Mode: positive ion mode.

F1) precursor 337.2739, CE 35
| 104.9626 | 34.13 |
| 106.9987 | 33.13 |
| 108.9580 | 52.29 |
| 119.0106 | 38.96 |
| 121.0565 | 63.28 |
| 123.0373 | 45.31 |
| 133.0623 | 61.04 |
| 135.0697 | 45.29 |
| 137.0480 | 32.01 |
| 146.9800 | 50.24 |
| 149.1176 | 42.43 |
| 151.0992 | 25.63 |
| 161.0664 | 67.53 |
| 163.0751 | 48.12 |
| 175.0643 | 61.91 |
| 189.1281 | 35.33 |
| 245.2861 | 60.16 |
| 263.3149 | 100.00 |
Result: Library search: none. No formula scored well. Observed at 4675 s.

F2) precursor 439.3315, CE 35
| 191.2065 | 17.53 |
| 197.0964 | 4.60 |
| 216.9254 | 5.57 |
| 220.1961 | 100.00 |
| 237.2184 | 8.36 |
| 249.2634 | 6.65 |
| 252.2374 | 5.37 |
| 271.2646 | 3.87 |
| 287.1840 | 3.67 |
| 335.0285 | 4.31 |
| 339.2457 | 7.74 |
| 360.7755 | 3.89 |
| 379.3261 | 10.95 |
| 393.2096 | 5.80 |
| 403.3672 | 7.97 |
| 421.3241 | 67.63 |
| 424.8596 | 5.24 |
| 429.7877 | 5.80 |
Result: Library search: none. Ranked ion formulas (unconfirmed): C26H48O3P+ (37% of fragment height). Observed at 4578 s.

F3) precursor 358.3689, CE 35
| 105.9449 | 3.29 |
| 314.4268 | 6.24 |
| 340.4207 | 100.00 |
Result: Composition C22H48NO2+; not identified further. This scan alone may not settle the call. Much of the strong signal is not assigned to this ion. Observed at 4755 s.

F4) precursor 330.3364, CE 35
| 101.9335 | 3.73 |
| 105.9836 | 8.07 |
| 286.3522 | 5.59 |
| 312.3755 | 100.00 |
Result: Best ion formula, uncertain: C20H44NO2+. Much of the strong signal is not assigned to this ion. Observed at 4402 s.

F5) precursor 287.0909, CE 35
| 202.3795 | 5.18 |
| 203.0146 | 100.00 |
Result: Best ion formula, uncertain: C16H15O5+. This scan alone may not settle the call. Observed at 4503 s.

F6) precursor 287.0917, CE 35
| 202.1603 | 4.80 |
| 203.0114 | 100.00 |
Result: Best ion formula, uncertain: C16H15O5+. This scan alone may not settle the call. Observed at 4605 s.

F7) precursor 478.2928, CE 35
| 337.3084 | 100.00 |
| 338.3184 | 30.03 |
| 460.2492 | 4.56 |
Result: Best ion formula, uncertain: C23H45NO7P+. This scan alone may not settle the call. Observed at 4671 s.

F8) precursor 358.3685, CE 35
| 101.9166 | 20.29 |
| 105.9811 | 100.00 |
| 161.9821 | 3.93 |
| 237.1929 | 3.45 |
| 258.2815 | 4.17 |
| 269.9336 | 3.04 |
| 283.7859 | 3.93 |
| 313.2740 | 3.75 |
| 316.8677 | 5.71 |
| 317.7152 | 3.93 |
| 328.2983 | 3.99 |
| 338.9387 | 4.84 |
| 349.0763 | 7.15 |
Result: Best ion formula, uncertain: C22H48NO2+. Much of the strong signal is not assigned to this ion. Observed at 4753 s.

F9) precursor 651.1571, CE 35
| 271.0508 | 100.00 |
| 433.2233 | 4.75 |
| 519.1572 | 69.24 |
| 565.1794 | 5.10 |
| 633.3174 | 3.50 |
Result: Composition C29H31O17+; not identified further. This scan alone may not settle the call. Much of the strong signal is not assigned to this ion. Observed at 4701 s.

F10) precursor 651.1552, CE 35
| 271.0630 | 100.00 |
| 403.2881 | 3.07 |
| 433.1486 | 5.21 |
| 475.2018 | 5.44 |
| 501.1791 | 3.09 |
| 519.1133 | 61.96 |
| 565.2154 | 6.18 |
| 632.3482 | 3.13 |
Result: Best ion formula, uncertain: C29H31O17+. Much of the strong signal is not assigned to this ion. Observed at 4737 s.

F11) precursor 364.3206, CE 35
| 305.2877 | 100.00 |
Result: Best ion formula, uncertain: C23H42NO2+. Much of the strong signal is not assigned to this ion. Observed at 4400 s.

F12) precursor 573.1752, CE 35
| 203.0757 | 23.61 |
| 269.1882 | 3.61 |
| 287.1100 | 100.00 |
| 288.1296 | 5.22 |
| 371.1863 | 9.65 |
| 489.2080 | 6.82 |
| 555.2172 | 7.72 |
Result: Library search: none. Ranked ion formulas (unconfirmed): C31H27F2N4O3S+ (81% of fragment height). Observed at 4505 s.

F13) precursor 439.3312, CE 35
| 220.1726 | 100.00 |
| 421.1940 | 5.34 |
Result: Composition C28H43N2O2+; not identified further. This scan alone may not settle the call. Much of the strong signal is not assigned to this ion. Observed at 4552 s.

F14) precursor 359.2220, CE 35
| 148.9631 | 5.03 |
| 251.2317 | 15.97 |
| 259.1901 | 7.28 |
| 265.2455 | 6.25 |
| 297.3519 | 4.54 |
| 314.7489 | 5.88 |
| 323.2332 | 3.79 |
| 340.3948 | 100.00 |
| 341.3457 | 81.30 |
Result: Best ion formula, uncertain: C22H31O4+. This scan alone may not settle the call. Much of the strong signal is not assigned to this ion. Observed at 4706 s.

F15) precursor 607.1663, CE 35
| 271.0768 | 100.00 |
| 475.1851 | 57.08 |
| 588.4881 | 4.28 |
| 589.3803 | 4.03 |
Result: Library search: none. Ranked ion formulas (unconfirmed): C29H27N4O11+ (65% of fragment height). Observed at 4450 s.

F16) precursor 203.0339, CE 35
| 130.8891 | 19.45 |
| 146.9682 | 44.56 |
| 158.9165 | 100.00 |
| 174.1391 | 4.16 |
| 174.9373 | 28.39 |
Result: Reads as inorganic or metal-containing ion. Observed at 4509 s.

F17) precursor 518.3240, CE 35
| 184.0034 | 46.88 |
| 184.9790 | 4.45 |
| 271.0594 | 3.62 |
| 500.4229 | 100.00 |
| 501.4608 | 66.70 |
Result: Best ion formula, uncertain: C26H49NO7P+. This scan alone may not settle the call. Much of the strong signal is not assigned to this ion. Observed at 4602 s.

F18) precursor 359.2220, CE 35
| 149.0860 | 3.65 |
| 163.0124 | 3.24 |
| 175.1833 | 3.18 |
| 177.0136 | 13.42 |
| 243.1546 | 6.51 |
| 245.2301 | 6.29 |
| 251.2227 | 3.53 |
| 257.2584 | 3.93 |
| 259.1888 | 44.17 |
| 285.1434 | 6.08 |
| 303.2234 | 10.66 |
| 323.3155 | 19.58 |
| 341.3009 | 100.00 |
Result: Best ion formula, uncertain: C22H31O4+. Another ion of the same compound would help confirm this. Much of the strong signal is not assigned to this ion. Observed at 4684 s.

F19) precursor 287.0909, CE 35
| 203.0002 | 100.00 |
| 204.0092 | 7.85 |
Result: Best ion formula, uncertain: C16H15O5+. This scan alone may not settle the call. Much of the strong signal is not assigned to this ion. Observed at 4507 s.

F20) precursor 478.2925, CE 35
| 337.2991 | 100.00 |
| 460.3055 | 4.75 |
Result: Tentatively the lipid LPE 18:2 (C23H44NO7P, [M+H]+). This scan alone may not settle the call. Observed at 4668 s.

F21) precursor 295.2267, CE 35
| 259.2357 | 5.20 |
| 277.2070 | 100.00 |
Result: Best ion formula, uncertain: C18H31O3+. This scan alone may not settle the call. Much of the strong signal is not assigned to this ion. Observed at 4740 s.

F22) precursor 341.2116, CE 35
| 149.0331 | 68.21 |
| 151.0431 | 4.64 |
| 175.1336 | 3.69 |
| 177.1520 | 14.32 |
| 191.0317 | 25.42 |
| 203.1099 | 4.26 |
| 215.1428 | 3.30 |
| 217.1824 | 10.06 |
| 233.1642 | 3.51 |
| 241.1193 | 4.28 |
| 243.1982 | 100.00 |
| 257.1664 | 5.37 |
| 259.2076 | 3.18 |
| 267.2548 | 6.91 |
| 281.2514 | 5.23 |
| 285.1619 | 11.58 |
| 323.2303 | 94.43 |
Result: Best ion formula, uncertain: C22H29O3+. This scan alone may not settle the call. Much of the strong signal is not assigned to this ion. Observed at 4682 s.

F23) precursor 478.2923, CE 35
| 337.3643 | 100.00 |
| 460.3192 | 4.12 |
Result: Best ion formula, uncertain: C23H45NO7P+. This scan alone may not settle the call. Much of the strong signal is not assigned to this ion. Observed at 4665 s.

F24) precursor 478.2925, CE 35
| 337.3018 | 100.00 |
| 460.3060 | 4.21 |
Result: Best ion formula, uncertain: C23H45NO7P+. This scan alone may not settle the call. Observed at 4664 s.

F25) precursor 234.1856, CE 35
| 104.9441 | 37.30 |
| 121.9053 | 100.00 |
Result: Best ion formula, uncertain: C15H24NO+. This scan alone may not settle the call. Much of the strong signal is not assigned to this ion. Observed at 4775 s.

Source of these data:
Listed for the study as a whole: Petroselinum crispum, blank sample
MS platform: LTQ-FT (Thermo Fisher Scientific)
This injection: treatment: cultivation shelf grown; tissue: shoot; organism: Petroselinum crispum; cultivar: Paramount
Data set: LC-MS analysis of parsley
Accession: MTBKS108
